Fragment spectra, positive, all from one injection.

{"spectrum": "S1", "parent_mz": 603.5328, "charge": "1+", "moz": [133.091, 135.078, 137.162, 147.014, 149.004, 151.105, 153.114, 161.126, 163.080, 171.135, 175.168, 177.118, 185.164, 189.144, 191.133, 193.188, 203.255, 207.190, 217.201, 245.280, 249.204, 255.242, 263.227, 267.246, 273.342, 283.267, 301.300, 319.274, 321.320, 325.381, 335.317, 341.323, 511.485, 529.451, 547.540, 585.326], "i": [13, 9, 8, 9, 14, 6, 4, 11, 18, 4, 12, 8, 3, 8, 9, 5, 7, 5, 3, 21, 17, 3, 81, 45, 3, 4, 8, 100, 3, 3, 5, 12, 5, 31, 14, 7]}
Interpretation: Best ion formula, uncertain: C39H71O4+. This scan alone may not settle the call. Much of the strong signal is not assigned to this ion. RT = 17.3 min

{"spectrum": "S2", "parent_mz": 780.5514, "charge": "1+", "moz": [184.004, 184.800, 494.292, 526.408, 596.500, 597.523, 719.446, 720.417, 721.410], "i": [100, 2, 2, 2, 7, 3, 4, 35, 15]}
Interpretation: Ion formula C44H79NO8P+; adduct and structure open. This scan alone may not settle the call. RT = 17.2 min

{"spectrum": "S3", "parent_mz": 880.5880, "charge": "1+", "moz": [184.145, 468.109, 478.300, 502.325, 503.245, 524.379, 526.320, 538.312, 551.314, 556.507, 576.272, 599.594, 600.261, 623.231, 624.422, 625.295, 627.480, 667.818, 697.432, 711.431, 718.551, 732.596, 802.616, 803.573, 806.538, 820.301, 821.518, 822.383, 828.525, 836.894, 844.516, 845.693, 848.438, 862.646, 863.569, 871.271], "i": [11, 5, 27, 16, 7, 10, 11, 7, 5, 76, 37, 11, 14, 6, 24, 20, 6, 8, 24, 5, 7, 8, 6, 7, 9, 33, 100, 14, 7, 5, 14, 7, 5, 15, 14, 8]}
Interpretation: Best ion formula, uncertain: C45H87NO13P+. This scan alone may not settle the call. Confidence 0.69. RT = 17.2 min.
Annotated peaks: 478.300 = C23H44NO9+; 524.379 = C26H54NO9+; 538.312 = C25H49NO9P+; 556.507 = C37H66NO2+; 624.422 = C31H63NO9P+; 718.551 = C43H77NO5P+; 732.596 = C41H82NO9+; 821.518 = C42H78O13P+

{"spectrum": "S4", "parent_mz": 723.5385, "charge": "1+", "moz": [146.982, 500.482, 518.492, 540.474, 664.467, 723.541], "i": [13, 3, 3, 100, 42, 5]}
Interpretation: A weak lead: SM 34:2;O2, C39H77N2O6P, [M+Na]+. Confidence 0.55. RT = 16.3 min.
Annotated peaks: 146.982 = C2H5NaO4P+; 540.474 = C34H63NNaO2+; 664.467 = C36H68NNaO6P+; 723.541 = precursor

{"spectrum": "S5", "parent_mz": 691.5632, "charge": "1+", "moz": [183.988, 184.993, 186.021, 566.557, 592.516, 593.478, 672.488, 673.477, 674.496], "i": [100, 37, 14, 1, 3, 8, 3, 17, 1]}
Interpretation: Likely inorganic or metal-containing ion. This scan alone may not settle the call. Confidence 0.69. RT = 17.2 min

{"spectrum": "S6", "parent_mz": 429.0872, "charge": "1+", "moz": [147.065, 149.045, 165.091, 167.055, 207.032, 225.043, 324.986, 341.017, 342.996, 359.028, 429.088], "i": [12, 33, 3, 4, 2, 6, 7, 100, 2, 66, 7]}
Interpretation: Likely siloxane background ion. Confidence 0.95. RT = 16.2 min

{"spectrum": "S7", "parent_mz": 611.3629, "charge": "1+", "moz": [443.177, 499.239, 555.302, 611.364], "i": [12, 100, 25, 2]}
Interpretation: Best ion formula, uncertain: C40H52O3P+. Confidence 0.66. RT = 16.5 min.
Chance of each structure for C40H51O3P [M+H]+: 0.10 CC(C)(C)c1ccc(OP(Oc2ccc(-c3ccccc3)cc2)Oc2ccc(C(C)(C)C)cc2C(C)(C)C)c(C(C)(C)C)c1 (in silico); 0.90 other
Annotated peaks: 443.177 = C28H28O3P+; 499.239 = C32H36O3P+; 555.302 = C36H44O3P+; 611.364 = precursor

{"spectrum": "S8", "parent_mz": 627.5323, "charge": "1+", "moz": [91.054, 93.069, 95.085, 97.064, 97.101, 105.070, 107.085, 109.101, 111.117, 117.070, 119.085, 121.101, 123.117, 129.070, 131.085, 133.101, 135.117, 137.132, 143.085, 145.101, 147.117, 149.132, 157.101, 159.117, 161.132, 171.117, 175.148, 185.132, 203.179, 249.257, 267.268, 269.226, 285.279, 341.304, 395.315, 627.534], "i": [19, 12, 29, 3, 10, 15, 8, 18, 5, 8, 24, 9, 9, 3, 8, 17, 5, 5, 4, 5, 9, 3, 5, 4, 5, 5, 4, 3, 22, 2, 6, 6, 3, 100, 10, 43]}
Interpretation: Best ion formula, uncertain: C41H71O4+. RT = 17.0 min.
Annotated peaks: 91.054 = C7H7+; 93.069 = C7H9+; 95.085 = C7H11+; 97.101 = C7H13+; 105.070 = C8H9+; 107.085 = C8H11+; 109.101 = C8H13+; 111.117 = C8H15+; 117.070 = C9H9+; 119.085 = C9H11+; 121.101 = C9H13+; 123.117 = C9H15+; 131.085 = C10H11+; 133.101 = C10H13+; 135.117 = C10H15+; 137.132 = C10H17+; 145.101 = C11H13+; 147.117 = C11H15+; 157.101 = C12H13+; 161.132 = C12H17+; 171.117 = C13H15+; 203.179 = C15H23+; 267.268 = C18H35O+; 269.226 = C20H29+; 341.304 = C21H41O3+; 395.315 = C24H43O4+; 627.534 = precursor

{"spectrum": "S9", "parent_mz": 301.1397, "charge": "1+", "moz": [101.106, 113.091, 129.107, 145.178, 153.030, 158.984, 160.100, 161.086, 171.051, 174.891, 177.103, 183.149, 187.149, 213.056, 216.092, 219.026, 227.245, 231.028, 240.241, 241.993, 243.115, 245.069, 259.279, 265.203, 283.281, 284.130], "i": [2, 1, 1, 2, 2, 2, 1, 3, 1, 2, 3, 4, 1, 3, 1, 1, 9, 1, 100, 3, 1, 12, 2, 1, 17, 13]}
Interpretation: Best ion formula, uncertain: C16H22NaO4+. This scan alone may not settle the call. RT = 16.6 min

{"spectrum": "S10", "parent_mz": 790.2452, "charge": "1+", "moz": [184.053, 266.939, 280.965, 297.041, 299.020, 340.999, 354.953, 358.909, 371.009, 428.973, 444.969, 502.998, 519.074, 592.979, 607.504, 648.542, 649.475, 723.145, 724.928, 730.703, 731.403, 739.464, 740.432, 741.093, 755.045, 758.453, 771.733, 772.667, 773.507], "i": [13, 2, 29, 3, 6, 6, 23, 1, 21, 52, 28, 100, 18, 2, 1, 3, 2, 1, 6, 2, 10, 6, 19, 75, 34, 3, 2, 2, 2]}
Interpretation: Likely siloxane background ion. This scan alone may not settle the call. Confidence 0.93. RT = 17.1 min

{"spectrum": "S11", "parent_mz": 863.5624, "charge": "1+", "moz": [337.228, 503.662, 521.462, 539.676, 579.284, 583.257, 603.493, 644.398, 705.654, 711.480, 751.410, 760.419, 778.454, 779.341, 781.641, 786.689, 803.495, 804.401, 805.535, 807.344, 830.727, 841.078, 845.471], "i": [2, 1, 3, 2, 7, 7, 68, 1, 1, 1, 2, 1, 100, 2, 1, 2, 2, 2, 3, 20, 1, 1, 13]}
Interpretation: Best ion formula, uncertain: C45H84O13P+. This scan alone may not settle the call. Much of the strong signal is not assigned to this ion. RT = 17.2 min

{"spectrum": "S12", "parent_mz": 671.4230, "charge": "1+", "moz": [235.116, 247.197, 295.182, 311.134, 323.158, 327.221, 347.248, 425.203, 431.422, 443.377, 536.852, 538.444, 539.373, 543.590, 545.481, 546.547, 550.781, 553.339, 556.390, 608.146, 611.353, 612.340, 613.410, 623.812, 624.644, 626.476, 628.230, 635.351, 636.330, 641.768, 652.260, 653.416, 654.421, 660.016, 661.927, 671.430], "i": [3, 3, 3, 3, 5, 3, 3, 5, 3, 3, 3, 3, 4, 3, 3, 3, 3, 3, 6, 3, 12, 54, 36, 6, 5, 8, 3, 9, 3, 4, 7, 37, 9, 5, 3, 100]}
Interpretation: Ranked ion formulas (unconfirmed): C38H59N2O8+, score 0.57. The first would be C38H58N2O8 as [M+H]+. Assuming C38H59N2O8+: peaks explained: 653.416 C38H57N2O7+, 613.410 C37H57O7+, 539.373 C34H51O5+, 347.248 C24H31N2+. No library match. RT = 16.4 min

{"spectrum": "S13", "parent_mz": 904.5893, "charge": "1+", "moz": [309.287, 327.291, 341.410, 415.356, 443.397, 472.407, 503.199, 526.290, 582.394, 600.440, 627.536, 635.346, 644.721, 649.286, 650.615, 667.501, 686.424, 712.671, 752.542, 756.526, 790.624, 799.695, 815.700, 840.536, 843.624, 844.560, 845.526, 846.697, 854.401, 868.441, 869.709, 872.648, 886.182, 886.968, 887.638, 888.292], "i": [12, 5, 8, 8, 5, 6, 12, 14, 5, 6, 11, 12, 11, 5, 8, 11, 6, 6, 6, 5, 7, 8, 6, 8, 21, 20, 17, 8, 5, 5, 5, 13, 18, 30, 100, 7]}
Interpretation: Best ion formula, uncertain: C47H87NO13P+. Much of the strong signal is not assigned to this ion. RT = 16.9 min

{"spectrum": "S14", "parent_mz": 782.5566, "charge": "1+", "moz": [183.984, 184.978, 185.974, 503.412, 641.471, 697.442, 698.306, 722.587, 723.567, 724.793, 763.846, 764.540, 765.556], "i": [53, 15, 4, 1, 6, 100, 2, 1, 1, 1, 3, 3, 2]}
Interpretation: Best ion formula, uncertain: C44H79NO8P+. The selected precursor is its M+2 isotope peak. RT = 16.2 min

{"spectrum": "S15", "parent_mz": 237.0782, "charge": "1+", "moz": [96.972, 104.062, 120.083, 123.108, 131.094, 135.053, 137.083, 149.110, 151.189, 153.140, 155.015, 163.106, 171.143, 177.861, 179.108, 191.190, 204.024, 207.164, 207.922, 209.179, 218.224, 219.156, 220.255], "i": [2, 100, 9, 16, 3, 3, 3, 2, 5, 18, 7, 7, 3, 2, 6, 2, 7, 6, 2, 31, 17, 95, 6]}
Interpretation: Best ion formula, uncertain: C12H14ClN2O+. This scan alone may not settle the call. Much of the strong signal is not assigned to this ion. RT = 16.5 min

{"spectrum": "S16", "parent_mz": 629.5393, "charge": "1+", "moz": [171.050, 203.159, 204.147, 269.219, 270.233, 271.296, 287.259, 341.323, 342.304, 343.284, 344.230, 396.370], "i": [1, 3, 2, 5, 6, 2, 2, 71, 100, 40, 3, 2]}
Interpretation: Best ion formula, uncertain: C41H71O4+. The selected precursor is its M+2 isotope peak. RT = 17.0 min

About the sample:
Acquired on: LTQ Velos ETD
Sample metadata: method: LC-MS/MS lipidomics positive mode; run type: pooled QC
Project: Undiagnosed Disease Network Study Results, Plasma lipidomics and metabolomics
